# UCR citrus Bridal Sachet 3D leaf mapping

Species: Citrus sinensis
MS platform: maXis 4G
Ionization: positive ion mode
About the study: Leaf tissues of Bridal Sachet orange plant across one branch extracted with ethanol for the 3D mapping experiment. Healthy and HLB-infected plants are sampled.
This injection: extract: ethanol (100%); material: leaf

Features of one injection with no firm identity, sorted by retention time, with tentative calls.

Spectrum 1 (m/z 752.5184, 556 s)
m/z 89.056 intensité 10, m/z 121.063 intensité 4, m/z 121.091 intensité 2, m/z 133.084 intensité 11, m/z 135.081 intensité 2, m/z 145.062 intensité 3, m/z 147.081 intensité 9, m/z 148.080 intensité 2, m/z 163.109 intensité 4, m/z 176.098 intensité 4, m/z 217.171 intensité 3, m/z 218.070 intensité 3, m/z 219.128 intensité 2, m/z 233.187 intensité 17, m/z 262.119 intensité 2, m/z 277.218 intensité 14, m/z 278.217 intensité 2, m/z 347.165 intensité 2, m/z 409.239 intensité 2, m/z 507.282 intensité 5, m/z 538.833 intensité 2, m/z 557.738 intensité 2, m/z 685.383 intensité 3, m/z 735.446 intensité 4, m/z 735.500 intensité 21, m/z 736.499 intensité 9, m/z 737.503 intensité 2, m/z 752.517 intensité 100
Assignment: Tentative composition C38H74NO13+. This scan alone may not settle the call.

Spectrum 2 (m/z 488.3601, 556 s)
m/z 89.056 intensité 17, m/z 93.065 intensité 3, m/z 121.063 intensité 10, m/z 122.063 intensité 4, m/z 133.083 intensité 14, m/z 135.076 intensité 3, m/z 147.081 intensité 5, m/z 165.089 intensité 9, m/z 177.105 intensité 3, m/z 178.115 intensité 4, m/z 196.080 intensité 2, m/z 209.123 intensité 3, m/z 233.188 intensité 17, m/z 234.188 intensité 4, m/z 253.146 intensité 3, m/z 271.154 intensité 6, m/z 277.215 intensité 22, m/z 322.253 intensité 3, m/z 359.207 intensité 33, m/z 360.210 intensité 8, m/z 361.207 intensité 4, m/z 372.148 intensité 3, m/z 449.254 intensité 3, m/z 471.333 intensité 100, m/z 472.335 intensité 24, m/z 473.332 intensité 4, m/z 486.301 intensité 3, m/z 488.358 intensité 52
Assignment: Likely CC(C)(C)CC(C)(C)c1ccc(OCCOCCOCCOCCOCCOCCO)cc1 (C26H46O7, [M+NH4]+). Likely class: Benzene and substituted derivatives.
Peak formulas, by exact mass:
  147.081 C10H11O+
  271.154 C14H23O5+
  359.207 C18H31O7+ from *c1ccc(OCCOCCOCCOCCOCCOCCO)cc1
  471.333 C26H47O7+ (NH3 lost)
  488.358 C26H50NO7+ precursor
Chance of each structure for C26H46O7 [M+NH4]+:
  CC(C)(C)CC(C)(C)c1ccc(OCCOCCOCCOCCOCCOCCO)cc1, p=0.74
  other, p=0.26

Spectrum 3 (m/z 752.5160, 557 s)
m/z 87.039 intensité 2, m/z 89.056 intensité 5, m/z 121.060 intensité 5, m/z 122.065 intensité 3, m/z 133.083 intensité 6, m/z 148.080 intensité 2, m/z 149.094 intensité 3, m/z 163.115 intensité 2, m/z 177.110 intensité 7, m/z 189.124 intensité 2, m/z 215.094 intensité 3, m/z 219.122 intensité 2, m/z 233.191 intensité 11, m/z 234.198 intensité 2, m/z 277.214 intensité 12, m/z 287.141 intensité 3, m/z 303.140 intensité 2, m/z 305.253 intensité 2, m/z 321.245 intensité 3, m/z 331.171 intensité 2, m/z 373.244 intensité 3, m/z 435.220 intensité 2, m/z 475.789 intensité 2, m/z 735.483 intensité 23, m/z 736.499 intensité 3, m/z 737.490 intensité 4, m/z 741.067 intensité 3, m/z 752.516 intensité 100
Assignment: Tentative composition C38H74NO13+.
Peak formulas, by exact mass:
  219.122 C10H19O5+
  277.214 C18H29O2+
  287.141 C21H19O+
  303.140 C14H23O7+
  435.220 C20H35O10+
  735.483 C38H71O13+ (NH3 lost)
  752.516 C38H74NO13+ precursor
Chance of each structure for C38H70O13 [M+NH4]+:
  CC(C)(C)CC(C)(C)c1ccc(OCCOCCOCCOCCOCCOCCOCCOCCOCCOCCOCCOCCO)cc1, p=0.10
  CCCCCCCCc1ccc(OCCOCCOCCOCCOCCOCCOCCOCCOCCOCCOCCOCCO)cc1, p=0.07
  other, p=0.83

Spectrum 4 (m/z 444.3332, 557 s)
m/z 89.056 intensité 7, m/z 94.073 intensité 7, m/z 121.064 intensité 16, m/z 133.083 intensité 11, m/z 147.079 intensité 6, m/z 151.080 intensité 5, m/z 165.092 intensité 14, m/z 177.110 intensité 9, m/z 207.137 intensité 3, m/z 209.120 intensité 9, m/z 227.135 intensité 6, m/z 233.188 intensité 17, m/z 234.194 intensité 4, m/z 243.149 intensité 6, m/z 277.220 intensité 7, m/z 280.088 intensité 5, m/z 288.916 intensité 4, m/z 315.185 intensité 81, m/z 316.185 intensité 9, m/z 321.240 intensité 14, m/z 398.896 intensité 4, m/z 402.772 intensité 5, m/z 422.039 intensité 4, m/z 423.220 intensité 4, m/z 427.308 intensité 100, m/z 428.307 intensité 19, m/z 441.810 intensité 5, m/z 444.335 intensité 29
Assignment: Ion formula C24H46NO6+; adduct and structure open. This scan alone may not settle the call.
Peak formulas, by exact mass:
  121.064 C8H9O+
  147.079 C10H11O+
  427.308 C24H43O6+ (NH3 lost)
  444.335 C24H46NO6+ precursor

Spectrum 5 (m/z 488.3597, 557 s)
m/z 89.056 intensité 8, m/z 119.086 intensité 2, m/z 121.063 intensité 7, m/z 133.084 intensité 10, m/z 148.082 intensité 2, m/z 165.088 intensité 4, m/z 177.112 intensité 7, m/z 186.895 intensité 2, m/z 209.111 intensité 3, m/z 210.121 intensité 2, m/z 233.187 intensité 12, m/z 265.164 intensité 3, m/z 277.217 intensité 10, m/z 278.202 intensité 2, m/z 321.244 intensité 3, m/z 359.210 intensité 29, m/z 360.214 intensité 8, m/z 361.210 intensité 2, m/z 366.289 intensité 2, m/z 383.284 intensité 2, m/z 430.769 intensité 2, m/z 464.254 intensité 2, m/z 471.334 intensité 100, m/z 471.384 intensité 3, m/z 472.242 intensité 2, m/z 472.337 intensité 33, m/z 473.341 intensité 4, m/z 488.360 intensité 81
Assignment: Likely CC(C)(C)CC(C)(C)c1ccc(OCCOCCOCCOCCOCCOCCO)cc1 (C26H46O7, [M+NH4]+). Likely class: Benzene and substituted derivatives.
Peak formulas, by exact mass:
  121.063 C8H9O+
  471.334 C26H47O7+ (NH3 lost)
  488.360 C26H50NO7+ precursor
Chance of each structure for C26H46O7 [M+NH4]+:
  CC(C)(C)CC(C)(C)c1ccc(OCCOCCOCCOCCOCCOCCO)cc1, p=0.74
  other, p=0.26

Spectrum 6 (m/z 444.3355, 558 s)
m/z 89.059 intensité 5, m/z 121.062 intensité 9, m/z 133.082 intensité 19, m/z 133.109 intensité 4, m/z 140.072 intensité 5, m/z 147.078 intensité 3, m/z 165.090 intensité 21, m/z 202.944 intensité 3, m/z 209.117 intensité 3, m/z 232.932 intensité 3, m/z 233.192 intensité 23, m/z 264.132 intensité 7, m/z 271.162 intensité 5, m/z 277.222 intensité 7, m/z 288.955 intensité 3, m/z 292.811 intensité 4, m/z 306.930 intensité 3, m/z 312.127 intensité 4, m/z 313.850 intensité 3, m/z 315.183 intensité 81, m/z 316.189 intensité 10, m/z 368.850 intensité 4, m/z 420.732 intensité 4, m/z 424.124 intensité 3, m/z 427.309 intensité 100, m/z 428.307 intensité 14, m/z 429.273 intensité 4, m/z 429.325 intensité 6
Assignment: Ion formula C24H46NO6+; adduct and structure open. This scan alone may not settle the call.

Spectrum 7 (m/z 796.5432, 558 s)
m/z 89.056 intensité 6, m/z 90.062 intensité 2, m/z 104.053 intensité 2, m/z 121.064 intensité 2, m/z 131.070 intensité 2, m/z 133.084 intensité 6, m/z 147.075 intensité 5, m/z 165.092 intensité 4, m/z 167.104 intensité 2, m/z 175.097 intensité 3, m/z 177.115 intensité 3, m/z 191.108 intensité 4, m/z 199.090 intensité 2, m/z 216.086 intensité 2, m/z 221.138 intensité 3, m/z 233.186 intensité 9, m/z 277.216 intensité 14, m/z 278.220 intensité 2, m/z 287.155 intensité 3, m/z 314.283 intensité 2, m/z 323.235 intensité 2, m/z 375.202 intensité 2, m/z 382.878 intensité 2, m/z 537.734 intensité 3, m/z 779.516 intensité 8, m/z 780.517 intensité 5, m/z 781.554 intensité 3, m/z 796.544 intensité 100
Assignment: Tentative composition C40H78NO14+. This scan alone may not settle the call.
Peak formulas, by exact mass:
  121.064 C8H9O+
  131.070 C6H11O3+
  175.097 C8H15O4+
  191.108 C12H15O2+
  216.086 C9H14NO5+
  221.138 C10H21O5+
  277.216 C18H29O2+
  314.283 C22H36N+
  323.235 C23H31O+
  375.202 C18H31O8+
  779.516 C40H75O14+ (NH3 lost)
  796.544 C40H78NO14+ precursor
Chance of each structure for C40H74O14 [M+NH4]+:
  CCCCCCCCc1ccc(OCCOCCOCCOCCOCCOCCOCCOCCOCCOCCOCCOCCOCCO)cc1, p=0.10
  Triton X-100.13, CC(C)(C)CC(C)(C)c1ccc(OCCOCCOCCOCCOCCOCCOCCOCCOCCOCCOCCOCCOCCO)cc1, p=0.09
  other, p=0.81

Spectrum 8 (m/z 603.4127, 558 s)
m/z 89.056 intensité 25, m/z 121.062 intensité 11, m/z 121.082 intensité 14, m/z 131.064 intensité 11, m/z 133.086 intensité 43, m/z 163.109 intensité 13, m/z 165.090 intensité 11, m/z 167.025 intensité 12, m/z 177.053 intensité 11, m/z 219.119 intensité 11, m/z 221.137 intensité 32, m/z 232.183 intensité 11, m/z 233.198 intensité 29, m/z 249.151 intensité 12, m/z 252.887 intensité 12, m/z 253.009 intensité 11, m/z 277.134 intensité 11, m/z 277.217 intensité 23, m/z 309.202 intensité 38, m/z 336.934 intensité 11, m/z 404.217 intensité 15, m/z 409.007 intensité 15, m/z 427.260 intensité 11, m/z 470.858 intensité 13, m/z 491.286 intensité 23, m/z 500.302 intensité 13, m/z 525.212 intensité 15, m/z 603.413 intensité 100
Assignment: Tentative composition C32H59O10+. This scan alone may not settle the call. Some main peaks are unassigned, so the spectrum may be mixed.

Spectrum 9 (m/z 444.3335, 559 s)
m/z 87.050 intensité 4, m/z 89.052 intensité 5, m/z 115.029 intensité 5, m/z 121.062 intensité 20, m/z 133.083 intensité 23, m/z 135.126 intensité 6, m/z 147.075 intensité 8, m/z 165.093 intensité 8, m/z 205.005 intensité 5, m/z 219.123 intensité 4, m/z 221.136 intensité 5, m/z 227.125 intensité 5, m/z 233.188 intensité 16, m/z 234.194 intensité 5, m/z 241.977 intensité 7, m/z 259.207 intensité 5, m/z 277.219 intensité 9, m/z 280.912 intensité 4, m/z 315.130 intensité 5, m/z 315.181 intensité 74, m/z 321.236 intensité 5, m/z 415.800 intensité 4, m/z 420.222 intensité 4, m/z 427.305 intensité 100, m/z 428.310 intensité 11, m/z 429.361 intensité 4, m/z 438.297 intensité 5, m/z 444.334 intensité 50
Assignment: Likely CC(C)(C)CC(C)(C)c1ccc(OCCOCCOCCOCCOCCO)cc1 (C24H42O6, [M+NH4]+). Likely class: Benzene and substituted derivatives. This scan alone may not settle the call.
Peak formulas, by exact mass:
  219.123 C10H19O5+
  315.181 C16H27O6+ from *c1ccc(OCCOCCOCCOCCOCCO)cc1
  427.305 C24H43O6+ (NH3 lost)
  444.334 C24H46NO6+ precursor
Chance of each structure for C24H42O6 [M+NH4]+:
  CC(C)(C)CC(C)(C)c1ccc(OCCOCCOCCOCCOCCO)cc1, p=0.72
  other, p=0.28

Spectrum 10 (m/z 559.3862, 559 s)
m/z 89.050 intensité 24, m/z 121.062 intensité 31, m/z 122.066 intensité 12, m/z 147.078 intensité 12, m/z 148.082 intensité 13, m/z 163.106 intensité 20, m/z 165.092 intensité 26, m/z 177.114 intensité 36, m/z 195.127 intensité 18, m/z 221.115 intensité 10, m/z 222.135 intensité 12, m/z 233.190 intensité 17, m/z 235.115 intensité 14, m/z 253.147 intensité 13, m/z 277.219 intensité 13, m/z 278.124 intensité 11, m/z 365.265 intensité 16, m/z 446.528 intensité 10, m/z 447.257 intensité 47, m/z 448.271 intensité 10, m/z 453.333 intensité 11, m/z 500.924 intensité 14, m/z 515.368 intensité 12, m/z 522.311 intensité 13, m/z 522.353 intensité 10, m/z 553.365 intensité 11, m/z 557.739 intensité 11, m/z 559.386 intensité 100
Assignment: Tentative composition C30H55O9+. This scan alone may not settle the call. Some main peaks are unassigned, so the spectrum may be mixed.

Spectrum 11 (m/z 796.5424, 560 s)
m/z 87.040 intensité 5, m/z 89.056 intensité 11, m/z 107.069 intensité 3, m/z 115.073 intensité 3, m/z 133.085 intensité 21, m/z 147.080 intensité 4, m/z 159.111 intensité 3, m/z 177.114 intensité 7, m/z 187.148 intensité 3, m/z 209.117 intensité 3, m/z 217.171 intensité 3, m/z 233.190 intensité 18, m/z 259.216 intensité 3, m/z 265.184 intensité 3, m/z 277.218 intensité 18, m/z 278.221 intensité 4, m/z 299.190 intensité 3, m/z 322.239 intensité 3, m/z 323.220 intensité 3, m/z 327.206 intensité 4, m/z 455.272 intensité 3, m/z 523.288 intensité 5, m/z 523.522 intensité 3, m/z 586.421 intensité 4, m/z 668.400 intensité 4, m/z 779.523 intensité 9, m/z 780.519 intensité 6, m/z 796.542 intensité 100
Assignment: Tentative composition C40H78NO14+. This scan alone may not settle the call.

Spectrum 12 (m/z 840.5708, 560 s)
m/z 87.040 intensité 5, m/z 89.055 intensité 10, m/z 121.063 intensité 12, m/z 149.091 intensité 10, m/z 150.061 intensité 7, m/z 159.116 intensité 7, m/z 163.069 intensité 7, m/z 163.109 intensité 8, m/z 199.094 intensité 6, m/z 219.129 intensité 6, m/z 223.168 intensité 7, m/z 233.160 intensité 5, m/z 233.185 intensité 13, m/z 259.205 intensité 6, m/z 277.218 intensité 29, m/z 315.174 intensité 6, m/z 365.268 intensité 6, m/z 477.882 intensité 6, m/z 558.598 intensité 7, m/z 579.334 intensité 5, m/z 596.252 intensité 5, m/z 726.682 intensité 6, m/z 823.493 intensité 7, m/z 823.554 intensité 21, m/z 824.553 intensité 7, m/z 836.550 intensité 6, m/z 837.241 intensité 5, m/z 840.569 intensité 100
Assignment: Tentative composition C42H82NO15+. This scan alone may not settle the call.

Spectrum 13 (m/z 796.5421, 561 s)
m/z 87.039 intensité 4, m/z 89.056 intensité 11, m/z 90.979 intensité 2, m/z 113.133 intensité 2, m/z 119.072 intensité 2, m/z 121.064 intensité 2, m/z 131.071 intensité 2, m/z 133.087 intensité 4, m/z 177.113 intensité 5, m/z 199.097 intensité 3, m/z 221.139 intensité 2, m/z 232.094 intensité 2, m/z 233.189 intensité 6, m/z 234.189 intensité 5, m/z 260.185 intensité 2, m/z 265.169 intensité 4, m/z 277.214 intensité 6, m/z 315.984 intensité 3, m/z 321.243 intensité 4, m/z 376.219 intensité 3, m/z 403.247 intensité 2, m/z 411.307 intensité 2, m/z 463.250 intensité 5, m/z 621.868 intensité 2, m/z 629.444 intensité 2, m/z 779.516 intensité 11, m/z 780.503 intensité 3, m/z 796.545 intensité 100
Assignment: Tentative composition C40H78NO14+. This scan alone may not settle the call.
Peak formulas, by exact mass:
  113.133 C8H17+
  121.064 C8H9O+
  199.097 C10H15O4+
  221.139 C10H21O5+
  260.185 C13H26NO4+
  277.214 C18H29O2+
  321.243 C20H33O3+
  403.247 C24H35O5+
  463.250 C22H39O10+
  629.444 C31H65O12+
  779.516 C40H75O14+ (NH3 lost)
  780.503 C39H74NO14+ (CH4 lost)
  796.545 C40H78NO14+ precursor
Chance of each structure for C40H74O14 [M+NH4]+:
  CCCCCCCCc1ccc(OCCOCCOCCOCCOCCOCCOCCOCCOCCOCCOCCOCCOCCO)cc1, p=0.10
  Triton X-100.13, CC(C)(C)CC(C)(C)c1ccc(OCCOCCOCCOCCOCCOCCOCCOCCOCCOCCOCCOCCOCCO)cc1, p=0.09
  other, p=0.81

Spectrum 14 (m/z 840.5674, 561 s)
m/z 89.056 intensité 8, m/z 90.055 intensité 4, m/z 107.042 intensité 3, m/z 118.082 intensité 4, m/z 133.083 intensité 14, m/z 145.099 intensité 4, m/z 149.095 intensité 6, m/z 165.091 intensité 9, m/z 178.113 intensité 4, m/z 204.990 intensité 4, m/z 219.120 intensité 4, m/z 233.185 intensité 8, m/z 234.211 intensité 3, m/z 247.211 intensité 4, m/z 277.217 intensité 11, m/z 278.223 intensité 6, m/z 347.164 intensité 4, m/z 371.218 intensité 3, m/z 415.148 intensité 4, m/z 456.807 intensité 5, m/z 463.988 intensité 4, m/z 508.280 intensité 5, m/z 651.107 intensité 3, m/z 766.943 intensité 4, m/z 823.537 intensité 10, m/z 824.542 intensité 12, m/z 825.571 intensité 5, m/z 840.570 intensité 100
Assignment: Tentative composition C42H82NO15+. This scan alone may not settle the call.

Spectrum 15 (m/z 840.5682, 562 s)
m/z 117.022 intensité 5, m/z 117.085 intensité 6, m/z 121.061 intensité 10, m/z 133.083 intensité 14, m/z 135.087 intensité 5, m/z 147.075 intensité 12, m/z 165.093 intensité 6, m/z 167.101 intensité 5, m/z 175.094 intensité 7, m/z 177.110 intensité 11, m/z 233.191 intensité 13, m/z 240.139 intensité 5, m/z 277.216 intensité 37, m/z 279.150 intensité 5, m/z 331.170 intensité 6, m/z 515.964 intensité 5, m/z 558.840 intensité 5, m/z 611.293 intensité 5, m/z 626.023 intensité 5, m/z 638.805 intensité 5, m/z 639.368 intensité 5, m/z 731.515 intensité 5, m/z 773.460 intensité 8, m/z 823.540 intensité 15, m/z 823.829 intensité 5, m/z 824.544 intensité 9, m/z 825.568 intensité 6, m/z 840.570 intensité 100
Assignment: Tentative composition C42H82NO15+. This scan alone may not settle the call.

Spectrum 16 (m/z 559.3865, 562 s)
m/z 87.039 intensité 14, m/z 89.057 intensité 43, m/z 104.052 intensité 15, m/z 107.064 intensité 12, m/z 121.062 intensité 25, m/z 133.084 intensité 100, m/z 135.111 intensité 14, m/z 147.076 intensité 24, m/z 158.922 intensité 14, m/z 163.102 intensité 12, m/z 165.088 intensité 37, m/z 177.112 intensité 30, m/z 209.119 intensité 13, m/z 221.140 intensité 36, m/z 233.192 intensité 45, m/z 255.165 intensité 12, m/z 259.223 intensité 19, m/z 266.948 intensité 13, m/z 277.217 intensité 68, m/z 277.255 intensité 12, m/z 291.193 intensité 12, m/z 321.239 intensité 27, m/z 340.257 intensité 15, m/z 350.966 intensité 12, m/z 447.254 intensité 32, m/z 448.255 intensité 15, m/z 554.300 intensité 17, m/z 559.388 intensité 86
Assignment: Tentative composition C30H55O9+. This scan alone may not settle the call. Some main peaks are unassigned, so the spectrum may be mixed.

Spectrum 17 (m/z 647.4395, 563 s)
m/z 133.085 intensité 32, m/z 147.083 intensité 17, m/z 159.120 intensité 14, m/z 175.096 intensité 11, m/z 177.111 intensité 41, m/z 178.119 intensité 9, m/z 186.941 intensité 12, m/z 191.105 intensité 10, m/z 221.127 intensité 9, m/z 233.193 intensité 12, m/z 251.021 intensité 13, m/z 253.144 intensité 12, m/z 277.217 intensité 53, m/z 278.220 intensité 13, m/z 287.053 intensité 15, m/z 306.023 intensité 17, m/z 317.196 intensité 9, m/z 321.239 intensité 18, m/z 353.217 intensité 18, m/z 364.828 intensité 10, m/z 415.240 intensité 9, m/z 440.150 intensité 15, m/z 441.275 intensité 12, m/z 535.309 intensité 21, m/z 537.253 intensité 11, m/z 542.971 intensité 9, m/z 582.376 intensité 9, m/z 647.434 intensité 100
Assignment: Tentative composition C34H63O11+. This scan alone may not settle the call.

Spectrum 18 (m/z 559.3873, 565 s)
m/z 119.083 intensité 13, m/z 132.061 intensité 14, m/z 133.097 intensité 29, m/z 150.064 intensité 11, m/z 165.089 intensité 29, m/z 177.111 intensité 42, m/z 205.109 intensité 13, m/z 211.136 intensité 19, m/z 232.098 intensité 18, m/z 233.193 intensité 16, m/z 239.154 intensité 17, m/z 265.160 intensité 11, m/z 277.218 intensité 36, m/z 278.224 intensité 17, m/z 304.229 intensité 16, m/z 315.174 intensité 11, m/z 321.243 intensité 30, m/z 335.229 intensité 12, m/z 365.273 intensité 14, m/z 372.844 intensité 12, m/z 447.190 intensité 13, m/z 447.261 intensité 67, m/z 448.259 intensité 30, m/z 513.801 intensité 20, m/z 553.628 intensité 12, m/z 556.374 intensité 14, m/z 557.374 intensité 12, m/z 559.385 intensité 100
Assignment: Tentative composition C30H55O9+. This scan alone may not settle the call.

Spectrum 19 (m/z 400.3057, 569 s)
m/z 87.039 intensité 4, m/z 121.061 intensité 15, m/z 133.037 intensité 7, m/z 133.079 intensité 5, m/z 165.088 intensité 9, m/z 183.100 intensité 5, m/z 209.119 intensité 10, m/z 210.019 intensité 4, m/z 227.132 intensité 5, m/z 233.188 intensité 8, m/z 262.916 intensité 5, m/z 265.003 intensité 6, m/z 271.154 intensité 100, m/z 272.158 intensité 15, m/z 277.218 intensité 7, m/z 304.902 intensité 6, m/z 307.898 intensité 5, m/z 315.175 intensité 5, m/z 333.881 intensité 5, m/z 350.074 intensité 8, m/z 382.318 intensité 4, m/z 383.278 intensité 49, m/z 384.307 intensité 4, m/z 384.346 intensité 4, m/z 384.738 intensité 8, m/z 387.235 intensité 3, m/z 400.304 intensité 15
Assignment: Ion formula C22H42NO5+; adduct and structure open. This scan alone may not settle the call.
Peak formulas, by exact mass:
  183.100 C10H15O3+
  271.154 C14H23O5+
  383.278 C22H39O5+ (NH3 lost)
  400.304 C22H42NO5+ precursor
